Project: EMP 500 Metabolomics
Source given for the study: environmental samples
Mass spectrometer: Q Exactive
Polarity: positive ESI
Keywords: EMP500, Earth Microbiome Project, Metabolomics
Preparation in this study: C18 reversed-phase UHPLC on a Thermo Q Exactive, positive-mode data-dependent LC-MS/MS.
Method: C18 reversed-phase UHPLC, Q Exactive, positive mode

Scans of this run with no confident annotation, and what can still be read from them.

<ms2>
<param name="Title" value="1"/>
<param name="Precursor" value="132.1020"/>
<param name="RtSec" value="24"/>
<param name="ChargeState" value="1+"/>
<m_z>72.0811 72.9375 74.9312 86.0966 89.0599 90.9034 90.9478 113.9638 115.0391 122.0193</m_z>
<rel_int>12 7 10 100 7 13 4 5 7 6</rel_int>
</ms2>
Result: C6H14NO2+; most likely C6H13NO2 as [M+H]+. No structure assigned. Class: Carboxylic acids and derivatives. This scan alone may not settle the call. Confidence 0.93.
Candidates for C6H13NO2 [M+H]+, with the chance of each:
- Leucine, CC(C)CC(N)C(=O)O: 0.26
- Isoleucine, CCC(C)C(N)C(=O)O: 0.11
- Norleucine, CCCCC(N)C(=O)O: 0.05
- not listed: 0.58
Peaks:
- 89.0599 C4H9O2+ loss of C2H5N
- 86.0966 C5H12N+ loss of CH2O2
- 72.0811 C4H10N+ loss of C2H4O2

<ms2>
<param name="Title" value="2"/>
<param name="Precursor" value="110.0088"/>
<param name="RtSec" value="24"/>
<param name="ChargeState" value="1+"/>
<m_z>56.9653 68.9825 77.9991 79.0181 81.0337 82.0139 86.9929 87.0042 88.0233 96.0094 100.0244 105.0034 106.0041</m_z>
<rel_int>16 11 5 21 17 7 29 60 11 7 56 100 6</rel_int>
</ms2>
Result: Probably not a sample metabolite as such: magnesium adduct ion, MgC3H4NO2+. Confidence 0.94.

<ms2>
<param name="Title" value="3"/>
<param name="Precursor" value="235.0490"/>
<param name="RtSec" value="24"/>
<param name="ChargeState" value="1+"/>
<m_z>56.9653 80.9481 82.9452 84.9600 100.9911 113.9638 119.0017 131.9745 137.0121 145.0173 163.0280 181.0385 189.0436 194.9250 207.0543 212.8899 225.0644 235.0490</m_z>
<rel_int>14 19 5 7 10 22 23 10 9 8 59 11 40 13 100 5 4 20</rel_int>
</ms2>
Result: Likely metal adduct ion. Confidence 0.90.

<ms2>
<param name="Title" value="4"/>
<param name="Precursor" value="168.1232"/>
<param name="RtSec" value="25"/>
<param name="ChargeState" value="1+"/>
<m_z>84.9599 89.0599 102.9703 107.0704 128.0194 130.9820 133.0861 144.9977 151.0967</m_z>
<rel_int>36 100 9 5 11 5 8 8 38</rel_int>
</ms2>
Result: [M+NH4]+ of C6H14O4, probably Triethylene glycol, OCCOCCOCCO. Confidence 0.81.
Candidates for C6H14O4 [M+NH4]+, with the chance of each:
- Triethylene glycol, OCCOCCOCCO: 0.81
- not listed: 0.19
Peaks:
- 151.0967 C6H15O4+ loss of NH3
- 133.0861 C6H13O3+ loss of H2O + NH3
- 107.0704 C4H11O3+ (piece *OCCOCCO)
- 89.0599 C4H9O2+ (piece *CCOCCO)

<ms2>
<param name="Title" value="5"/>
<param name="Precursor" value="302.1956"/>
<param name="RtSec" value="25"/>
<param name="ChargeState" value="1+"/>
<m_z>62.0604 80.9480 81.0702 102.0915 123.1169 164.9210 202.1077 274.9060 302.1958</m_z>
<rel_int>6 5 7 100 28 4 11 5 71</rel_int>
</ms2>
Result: [M+H]+ of C15H27NO5; a weak lead is CC1(C)CC(OC(=O)CCC(=O)O)CC(C)(C)N1CCO or something close to it. Confidence 0.51.
Candidates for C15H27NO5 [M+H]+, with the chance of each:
- CC1(C)CC(O)CC(C)(C)N1CCOC(=O)CCC(=O)O: 0.30
- CC1(C)CC(OC(=O)CCC(=O)O)CC(C)(C)N1CCO: 0.30
- not listed: 0.40
Peaks:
- 302.1958 C15H28NO5+ (precursor)
- 202.1077 C9H16NO4+
- 123.1169 C9H15+
- 102.0915 C5H12NO+
- 81.0702 C6H9+
- 62.0604 C2H8NO+

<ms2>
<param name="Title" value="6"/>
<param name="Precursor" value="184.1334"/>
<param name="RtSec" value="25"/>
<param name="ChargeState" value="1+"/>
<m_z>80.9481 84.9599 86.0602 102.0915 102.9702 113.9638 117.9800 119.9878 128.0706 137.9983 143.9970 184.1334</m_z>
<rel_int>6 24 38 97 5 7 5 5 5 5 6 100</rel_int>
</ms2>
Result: C10H18NO2+; most likely C10H17NO2 as [M+H]+. No structure assigned. Confidence 0.82.
Peaks:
- 184.1334 C10H18NO2+ (precursor)
- 128.0706 C6H10NO2+ loss of C4H8
- 102.0915 C5H12NO+ loss of C5H6O
- 86.0602 C4H8NO+ loss of C6H10O

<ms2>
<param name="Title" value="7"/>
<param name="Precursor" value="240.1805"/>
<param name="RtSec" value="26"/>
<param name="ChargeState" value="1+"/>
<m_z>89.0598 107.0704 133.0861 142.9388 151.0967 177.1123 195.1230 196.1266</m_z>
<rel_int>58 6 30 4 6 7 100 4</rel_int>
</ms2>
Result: [M+NH4]+ of C10H22O5, probably 3,6,9,12-Tetraoxatetradecan-1-ol, CCOCCOCCOCCOCCO. Class: Organooxygen compounds. Confidence 0.73.
Candidates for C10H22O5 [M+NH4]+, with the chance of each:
- 3,6,9,12-Tetraoxatetradecan-1-ol, CCOCCOCCOCCOCCO: 0.73
- not listed: 0.27
Peaks:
- 195.1230 C8H19O5+ loss of C2H7N
- 177.1123 C8H17O4+ loss of C2H9NO
- 151.0967 C6H15O4+ (piece *OCCOCCOCCO)
- 107.0704 C4H11O3+ (piece *OCCOCCO)
- 89.0598 C4H9O2+

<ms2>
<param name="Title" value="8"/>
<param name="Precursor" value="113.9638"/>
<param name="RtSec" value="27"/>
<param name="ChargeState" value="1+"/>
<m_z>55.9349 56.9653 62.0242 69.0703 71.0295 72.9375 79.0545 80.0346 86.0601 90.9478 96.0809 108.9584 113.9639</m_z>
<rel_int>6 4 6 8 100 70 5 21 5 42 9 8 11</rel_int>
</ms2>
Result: Probably not a sample metabolite as such: iron adduct ion, FeC2H4NO+. This scan alone may not settle the call. Confidence 0.95.

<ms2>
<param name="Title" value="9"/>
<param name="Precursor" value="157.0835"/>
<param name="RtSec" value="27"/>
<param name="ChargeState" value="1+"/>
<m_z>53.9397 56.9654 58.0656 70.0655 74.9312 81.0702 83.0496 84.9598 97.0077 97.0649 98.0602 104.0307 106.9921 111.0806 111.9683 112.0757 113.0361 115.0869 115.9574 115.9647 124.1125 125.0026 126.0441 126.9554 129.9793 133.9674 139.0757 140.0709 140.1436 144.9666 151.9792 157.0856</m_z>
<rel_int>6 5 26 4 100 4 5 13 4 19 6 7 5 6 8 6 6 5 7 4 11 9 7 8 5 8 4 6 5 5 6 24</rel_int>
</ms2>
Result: Ion formula probably C6H14NaO3+. This scan alone may not settle the call. Some main peaks are unassigned, so the spectrum may be mixed.

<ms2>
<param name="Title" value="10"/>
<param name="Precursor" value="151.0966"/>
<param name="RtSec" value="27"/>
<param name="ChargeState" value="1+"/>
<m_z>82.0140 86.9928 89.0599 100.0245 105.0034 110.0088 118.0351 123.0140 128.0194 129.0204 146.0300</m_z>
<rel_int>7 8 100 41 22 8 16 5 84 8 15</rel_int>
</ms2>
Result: [M+H]+ of C6H14O4, probably Triethylene glycol, OCCOCCOCCO. Some main peaks are unassigned, so the spectrum may be mixed.

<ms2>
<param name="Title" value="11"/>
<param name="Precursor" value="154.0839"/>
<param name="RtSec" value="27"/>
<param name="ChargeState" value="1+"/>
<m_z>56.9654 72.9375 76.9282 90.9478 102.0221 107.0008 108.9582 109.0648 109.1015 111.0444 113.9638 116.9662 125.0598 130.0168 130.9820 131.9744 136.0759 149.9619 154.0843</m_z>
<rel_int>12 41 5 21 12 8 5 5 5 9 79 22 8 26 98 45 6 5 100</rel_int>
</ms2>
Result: Composition C6H13NNaO2+; not identified further. Another ion of the same compound would help confirm this. Some main peaks are unassigned, so the spectrum may be mixed.

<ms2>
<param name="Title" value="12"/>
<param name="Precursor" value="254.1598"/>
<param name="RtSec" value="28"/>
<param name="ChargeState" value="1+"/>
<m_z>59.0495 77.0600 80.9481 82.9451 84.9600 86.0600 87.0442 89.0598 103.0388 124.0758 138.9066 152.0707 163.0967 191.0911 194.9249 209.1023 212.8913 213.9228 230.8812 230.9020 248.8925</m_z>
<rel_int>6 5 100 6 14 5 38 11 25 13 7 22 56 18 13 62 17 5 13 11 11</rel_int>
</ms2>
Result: Ion formula probably C10H24NO6+. Confidence 0.50.
Peaks:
- 209.1023 C8H17O6+ loss of C2H7N
- 191.0911 C8H15O5+ loss of C2H9NO
- 163.0967 C7H15O4+ loss of C3H9NO2
- 152.0707 C8H10NO2+
- 103.0388 C4H7O3+
- 89.0598 C4H9O2+
- 87.0442 C4H7O2+
- 77.0600 C3H9O2+
- 59.0495 C3H7O+

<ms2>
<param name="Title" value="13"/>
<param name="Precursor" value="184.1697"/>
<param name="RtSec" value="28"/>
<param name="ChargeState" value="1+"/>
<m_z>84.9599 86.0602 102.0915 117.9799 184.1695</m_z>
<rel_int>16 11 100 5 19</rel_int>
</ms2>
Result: C11H22NO+; most likely C11H21NO as [M+H]+. No structure assigned. Confidence 0.80.
Peaks:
- 184.1695 C11H22NO+ (precursor)
- 102.0915 C5H12NO+ loss of C6H10
- 86.0602 C4H8NO+ loss of C7H14

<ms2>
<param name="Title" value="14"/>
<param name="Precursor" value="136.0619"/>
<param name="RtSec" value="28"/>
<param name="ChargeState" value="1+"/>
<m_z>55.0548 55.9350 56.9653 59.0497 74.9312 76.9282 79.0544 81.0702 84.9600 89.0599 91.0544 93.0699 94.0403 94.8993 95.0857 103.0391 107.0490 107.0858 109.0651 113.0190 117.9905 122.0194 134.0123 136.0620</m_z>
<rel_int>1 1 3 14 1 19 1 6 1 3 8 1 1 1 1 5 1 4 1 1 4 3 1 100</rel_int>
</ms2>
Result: Ion formula probably C5H6N5+.

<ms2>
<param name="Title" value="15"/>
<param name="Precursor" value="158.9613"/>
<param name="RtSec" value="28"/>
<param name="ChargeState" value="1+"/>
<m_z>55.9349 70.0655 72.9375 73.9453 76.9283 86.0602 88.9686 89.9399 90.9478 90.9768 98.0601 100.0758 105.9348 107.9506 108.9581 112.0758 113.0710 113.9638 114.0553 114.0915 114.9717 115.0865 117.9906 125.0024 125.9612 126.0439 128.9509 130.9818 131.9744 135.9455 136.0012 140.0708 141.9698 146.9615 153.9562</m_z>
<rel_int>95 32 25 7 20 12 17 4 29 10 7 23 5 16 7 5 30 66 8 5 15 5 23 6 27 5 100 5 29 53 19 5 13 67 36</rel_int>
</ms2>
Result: Likely inorganic or metal-containing ion. Confidence 0.80.

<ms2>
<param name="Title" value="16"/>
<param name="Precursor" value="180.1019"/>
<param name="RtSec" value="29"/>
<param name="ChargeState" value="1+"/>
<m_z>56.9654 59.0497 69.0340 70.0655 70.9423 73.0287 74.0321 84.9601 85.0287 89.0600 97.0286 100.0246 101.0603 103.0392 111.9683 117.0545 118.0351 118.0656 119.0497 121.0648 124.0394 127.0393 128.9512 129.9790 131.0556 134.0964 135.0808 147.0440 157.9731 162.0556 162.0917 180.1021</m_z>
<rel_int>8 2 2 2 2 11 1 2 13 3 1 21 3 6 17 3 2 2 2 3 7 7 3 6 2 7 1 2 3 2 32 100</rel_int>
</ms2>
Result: C10H14NO2+; most likely C10H13NO2 as [M+H]+. No structure assigned. Confidence 0.80.
Peaks:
- 180.1021 C10H14NO2+ (precursor)
- 162.0917 C10H12NO+ loss of H2O
- 135.0808 C9H11O+ loss of CH3NO
- 134.0964 C9H12N+ loss of CH2O2
- 124.0394 C6H6NO2+ loss of C4H8
- 121.0648 C8H9O+ loss of C2H5NO
- 119.0497 C8H7O+ loss of C2H7NO
- 118.0656 C8H8N+ loss of C2H6O2
- 101.0603 C5H9O2+ loss of C5H5N
- 97.0286 C5H5O2+ loss of C5H9N
- 85.0287 C4H5O2+ loss of C6H9N
- 73.0287 C3H5O2+
- 70.0655 C4H8N+
- 69.0340 C4H5O+
- 59.0497 C3H7O+
